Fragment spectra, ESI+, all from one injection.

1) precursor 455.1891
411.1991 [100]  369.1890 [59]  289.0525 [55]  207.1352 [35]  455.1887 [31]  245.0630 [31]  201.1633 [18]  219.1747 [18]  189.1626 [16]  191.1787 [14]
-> Likely formula C20H32O10 ([M+Na]+, ion C20H32NaO10+). A better scan would help confirm this. RT = 10.6 min.
Peak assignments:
- 455.1887 = C20H32NaO10+ (precursor)
- 369.1890 = C19H29O7+
- 289.0525 = C9H14NaO9+
- 245.0630 = C8H14NaO7+
- 207.1352 = C11H20NaO2+
- 201.1633 = C15H21+
- 191.1787 = C14H23+
- 189.1626 = C14H21+

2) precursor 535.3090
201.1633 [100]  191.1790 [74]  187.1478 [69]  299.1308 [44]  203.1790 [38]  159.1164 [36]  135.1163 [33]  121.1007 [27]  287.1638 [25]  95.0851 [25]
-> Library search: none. Candidate ion formulas, none certain: C30H47O6S+ (score 0.85, explains 96%). The first would be C30H46O6S as [M+H]+. If C30H47O6S+: fragment formulas: 299.1308 C15H23O4S+, 287.1638 C18H23O3+, 203.1790 C15H23+, 201.1633 C15H21+, 191.1790 C14H23+, 187.1478 C14H19+, 159.1164 C12H15+, 135.1163 C10H15+, 121.1007 C9H13+, 95.0851 C7H11+. RT = 10.7 min

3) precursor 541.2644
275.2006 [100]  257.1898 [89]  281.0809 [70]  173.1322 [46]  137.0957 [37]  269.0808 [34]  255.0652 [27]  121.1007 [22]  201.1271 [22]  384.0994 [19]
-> Best ion formula, uncertain: C27H41O11+. RT = 10.7 min.
Peak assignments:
- 281.0809 = C17H13O4+
- 275.2006 = C18H27O2+
- 269.0808 = C16H13O4+
- 257.1898 = C18H25O+
- 255.0652 = C15H11O4+
- 201.1271 = C14H17O+
- 173.1322 = C13H17+
- 137.0957 = C9H13O+
- 121.1007 = C9H13+

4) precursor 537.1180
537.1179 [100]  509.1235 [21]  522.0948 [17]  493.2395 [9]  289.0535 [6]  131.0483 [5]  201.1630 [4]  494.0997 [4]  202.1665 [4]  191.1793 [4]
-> Best ion formula, uncertain: C31H21O9+. RT = 10.7 min

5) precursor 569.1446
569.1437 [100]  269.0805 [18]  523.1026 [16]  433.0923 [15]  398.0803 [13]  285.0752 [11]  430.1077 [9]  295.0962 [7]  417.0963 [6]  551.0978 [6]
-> Best ion formula, uncertain: C32H25O10+. RT = 10.7 min

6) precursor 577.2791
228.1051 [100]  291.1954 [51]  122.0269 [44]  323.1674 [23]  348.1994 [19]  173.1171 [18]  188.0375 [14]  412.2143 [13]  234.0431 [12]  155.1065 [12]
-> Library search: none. No formula scored well. Low-mass fragments fit 173.1171 C9H17O3+, 155.1065 C9H15O2+. RT = 10.7 min

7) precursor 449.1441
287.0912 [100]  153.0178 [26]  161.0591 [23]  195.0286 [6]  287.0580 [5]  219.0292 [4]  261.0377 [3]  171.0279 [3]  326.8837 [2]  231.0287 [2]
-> [M+H]+ of C22H24O10; probably Isosakuranin, COc1ccc(C2CC(=O)c3c(O)cc(OC4OC(CO)C(O)C(O)C4O)cc3O2)cc1 or a near isomer. Likely class: Flavonoids. RT = 10.7 min.
Candidates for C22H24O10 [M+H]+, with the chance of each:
- Isosakuranin, COc1ccc(C2CC(=O)c3c(O)cc(OC4OC(CO)C(O)C(O)C4O)cc3O2)cc1 (0.10)
- none of these (0.90)
Peak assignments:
- 287.0912 = C16H15O5+
- 195.0286 = C9H7O5+
- 161.0591 = C10H9O2+
- 153.0178 = C7H5O4+

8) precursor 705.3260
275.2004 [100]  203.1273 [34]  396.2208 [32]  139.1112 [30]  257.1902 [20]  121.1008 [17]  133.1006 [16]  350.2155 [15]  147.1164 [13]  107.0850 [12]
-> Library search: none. No formula scored well. Low-mass fragments fit 147.1164 C11H15+, 139.1112 C9H15O+, 133.1006 C10H13+, 121.1008 C9H13+, 107.0850 C8H11+. RT = 10.7 min

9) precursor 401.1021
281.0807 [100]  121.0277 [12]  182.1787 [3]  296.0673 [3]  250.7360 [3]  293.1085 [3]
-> Best ion formula, uncertain: C24H17O6+. RT = 10.8 min.
Candidates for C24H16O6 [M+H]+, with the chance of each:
- (7-acetyl-4-oxo-2-phenylchromen-3-yl) 2-hydroxybenzoate, CC(=O)c1ccc2c(=O)c(OC(=O)c3ccccc3O)c(-c3ccccc3)oc2c1 (0.13)
- none of these (0.87)
Peak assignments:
- 281.0807 = C17H13O4+
- 121.0277 = C7H5O2+

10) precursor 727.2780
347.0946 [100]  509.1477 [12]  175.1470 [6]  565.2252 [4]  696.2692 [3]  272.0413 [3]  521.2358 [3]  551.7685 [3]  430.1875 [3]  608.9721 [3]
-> Best ion formula, uncertain: C32H48NaO17+. RT = 10.8 min.
Peak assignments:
- 509.1477 = C20H29O15+
- 347.0946 = C12H20NaO10+
- 175.1470 = C13H19+

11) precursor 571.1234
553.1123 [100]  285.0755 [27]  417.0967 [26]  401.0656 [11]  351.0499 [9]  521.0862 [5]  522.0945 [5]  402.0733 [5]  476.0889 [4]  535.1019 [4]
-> Likely formula C31H22O11 ([M+H]+, ion C31H23O11+). RT = 10.8 min.
Peak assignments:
- 553.1123 = C31H21O10+
- 521.0862 = C30H17O9+
- 417.0967 = C24H17O7+
- 285.0755 = C16H13O5+

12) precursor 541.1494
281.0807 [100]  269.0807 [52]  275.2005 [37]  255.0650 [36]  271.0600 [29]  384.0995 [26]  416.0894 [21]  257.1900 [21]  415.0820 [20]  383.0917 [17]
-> Best ion formula, uncertain: C31H25O9+. RT = 10.8 min.
Peak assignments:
- 281.0807 = C17H13O4+
- 271.0600 = C15H11O5+
- 269.0807 = C16H13O4+
- 255.0650 = C15H11O4+

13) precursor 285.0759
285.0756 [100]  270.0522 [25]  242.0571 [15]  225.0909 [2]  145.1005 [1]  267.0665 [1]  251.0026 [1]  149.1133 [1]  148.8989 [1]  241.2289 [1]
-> [M+H]+ of C16H12O5; a weak lead is Acacetin, COc1ccc(-c2cc(=O)c3c(O)cc(O)cc3o2)cc1 or something close to it. RT = 10.8 min.
Candidates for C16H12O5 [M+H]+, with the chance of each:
- Acacetin, COc1ccc(-c2cc(=O)c3c(O)cc(O)cc3o2)cc1 (0.21)
- Genkwanin, COc1cc(O)c2c(=O)cc(-c3ccc(O)cc3)oc2c1 (0.08)
- none of these (0.71)
Peak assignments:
- 285.0756 = C16H13O5+ (precursor)
- 270.0522 = C15H10O5+•
- 242.0571 = C14H10O4+•

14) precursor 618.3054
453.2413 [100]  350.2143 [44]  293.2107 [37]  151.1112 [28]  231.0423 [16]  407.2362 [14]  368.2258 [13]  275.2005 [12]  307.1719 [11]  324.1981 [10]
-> Likely formula C28H47N3O10S ([M+H]+, ion C28H48N3O10S+). RT = 10.8 min.
Peak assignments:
- 453.2413 = C23H37N2O5S+
- 368.2258 = C16H34NO8+
- 350.2143 = C20H32NO2S+
- 324.1981 = C18H30NO2S+
- 307.1719 = C18H27O2S+
- 293.2107 = C18H29O3+
- 275.2005 = C18H27O2+
- 151.1112 = C10H15O+

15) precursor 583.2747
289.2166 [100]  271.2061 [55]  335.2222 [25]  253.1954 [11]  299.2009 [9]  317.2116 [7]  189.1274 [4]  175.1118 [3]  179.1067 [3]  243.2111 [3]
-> Likely formula C29H42O12 ([M+H]+, ion C29H43O12+). RT = 10.9 min

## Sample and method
Acquired on: Orbitrap Fusion
Run details: run type: pooled QC; method: HSS T3 reversed-phase LC, positive ESI, Orbitrap Fusion
Dataset: Sorghum Root Metabolomics
Keywords: Sorghum, root, plant
Accession: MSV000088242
